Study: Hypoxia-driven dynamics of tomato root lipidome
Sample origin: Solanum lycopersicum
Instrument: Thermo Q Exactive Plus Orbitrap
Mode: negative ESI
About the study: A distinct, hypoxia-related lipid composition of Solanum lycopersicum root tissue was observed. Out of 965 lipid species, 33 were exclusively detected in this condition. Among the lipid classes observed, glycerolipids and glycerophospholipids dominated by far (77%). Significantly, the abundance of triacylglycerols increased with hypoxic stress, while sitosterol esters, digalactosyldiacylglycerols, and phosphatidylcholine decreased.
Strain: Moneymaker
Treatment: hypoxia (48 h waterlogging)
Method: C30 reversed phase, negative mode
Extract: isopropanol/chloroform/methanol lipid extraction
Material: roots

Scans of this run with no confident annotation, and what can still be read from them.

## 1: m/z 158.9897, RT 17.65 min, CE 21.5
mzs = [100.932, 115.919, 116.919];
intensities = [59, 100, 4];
Likely inorganic or metal-containing ion. Confidence 0.80. The spectrum may be mixed.

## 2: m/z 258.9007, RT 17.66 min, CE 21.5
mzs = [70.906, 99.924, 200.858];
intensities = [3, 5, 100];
Likely inorganic or metal-containing ion. A better scan would help confirm this. Confidence 0.78.

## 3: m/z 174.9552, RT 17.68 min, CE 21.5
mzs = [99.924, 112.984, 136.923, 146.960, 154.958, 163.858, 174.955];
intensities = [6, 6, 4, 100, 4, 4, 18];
Likely inorganic or metal-containing ion. A better scan would help confirm this. Confidence 0.78.

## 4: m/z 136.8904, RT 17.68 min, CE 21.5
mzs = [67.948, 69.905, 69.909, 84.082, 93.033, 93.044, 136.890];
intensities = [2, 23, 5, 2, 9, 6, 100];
Likely inorganic or metal-containing ion. A better scan would help confirm this. Confidence 0.78.

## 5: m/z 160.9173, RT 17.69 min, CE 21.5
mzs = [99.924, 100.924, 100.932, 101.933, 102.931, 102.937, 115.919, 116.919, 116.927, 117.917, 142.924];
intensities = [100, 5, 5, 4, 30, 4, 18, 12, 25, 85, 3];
Likely inorganic or metal-containing ion. Confidence 0.80. The spectrum may be mixed.

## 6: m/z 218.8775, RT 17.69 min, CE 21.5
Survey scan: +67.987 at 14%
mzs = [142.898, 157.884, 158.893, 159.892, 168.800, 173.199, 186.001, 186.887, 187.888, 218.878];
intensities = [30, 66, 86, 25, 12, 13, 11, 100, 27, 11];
Likely inorganic or metal-containing ion. Confidence 0.80.

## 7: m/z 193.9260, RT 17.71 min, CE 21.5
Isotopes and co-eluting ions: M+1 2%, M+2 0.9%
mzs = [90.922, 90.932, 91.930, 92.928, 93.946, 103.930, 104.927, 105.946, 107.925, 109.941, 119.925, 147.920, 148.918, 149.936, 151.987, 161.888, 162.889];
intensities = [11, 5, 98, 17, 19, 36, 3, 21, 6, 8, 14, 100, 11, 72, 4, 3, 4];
Likely inorganic or metal-containing ion. Confidence 0.80.

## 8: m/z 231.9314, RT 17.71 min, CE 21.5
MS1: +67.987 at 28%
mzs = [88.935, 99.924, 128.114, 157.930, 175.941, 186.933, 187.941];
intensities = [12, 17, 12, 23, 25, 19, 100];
Likely inorganic or metal-containing ion. Confidence 0.80.

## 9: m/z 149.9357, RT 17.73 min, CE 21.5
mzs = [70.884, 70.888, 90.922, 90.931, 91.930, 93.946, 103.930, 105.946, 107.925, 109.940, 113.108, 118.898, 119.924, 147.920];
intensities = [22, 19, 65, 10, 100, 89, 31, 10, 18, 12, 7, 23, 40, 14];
Likely inorganic or metal-containing ion. Confidence 0.80.

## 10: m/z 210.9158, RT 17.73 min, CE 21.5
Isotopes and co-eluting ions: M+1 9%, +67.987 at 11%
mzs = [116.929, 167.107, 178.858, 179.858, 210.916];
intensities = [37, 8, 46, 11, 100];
Likely inorganic or metal-containing ion. Confidence 0.80.

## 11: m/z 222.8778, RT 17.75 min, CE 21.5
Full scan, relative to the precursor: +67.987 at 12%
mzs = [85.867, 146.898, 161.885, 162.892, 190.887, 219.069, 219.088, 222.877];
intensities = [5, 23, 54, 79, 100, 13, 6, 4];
Likely inorganic or metal-containing ion. Confidence 0.80.

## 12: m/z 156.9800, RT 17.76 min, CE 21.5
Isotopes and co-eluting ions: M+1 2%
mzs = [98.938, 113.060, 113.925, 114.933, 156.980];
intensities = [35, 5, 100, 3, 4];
Likely inorganic or metal-containing ion. Confidence 0.80.

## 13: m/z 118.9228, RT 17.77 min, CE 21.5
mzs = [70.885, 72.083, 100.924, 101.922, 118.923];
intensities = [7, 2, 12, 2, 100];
Likely inorganic or metal-containing ion. Confidence 0.80. The spectrum may be mixed.

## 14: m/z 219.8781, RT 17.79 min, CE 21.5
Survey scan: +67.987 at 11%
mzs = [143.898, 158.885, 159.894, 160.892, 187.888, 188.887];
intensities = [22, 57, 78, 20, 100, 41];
Likely inorganic or metal-containing ion. Confidence 0.80.

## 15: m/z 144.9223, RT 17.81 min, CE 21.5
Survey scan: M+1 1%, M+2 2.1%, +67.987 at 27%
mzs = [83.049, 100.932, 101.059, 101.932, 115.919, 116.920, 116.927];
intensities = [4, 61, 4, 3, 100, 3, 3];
Likely inorganic or metal-containing ion. Confidence 0.80.

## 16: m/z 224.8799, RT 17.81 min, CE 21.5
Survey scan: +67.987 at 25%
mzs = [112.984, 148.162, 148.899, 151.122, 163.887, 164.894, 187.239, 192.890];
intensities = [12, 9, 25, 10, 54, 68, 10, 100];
Likely inorganic or metal-containing ion. Confidence 0.80.

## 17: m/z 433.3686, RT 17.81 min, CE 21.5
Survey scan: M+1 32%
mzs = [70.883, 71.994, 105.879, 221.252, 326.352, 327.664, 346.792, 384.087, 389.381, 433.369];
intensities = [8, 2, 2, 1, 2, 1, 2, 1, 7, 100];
Ion formula probably C28H49O3-. A better scan would help confirm this.

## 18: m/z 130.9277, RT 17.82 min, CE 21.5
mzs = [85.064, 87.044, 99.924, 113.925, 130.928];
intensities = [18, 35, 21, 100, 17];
Likely inorganic or metal-containing ion. Confidence 0.80.

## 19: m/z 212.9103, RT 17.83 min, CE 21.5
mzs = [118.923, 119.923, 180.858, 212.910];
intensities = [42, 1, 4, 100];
Likely inorganic or metal-containing ion. Confidence 0.80.

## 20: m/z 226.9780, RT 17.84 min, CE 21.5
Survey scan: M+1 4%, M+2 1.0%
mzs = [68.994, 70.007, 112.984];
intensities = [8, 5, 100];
Ion formula probably C4HF6O4-. A better scan would help confirm this.

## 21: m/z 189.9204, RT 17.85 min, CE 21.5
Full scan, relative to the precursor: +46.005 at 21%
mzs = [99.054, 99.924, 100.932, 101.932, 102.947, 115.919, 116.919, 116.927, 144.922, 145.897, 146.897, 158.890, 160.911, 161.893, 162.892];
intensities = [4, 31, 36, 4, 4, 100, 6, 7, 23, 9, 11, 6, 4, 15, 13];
Likely inorganic or metal-containing ion. Confidence 0.80.

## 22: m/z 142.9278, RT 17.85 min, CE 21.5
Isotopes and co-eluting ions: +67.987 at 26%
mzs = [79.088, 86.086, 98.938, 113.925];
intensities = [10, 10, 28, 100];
Likely inorganic or metal-containing ion. Confidence 0.65.
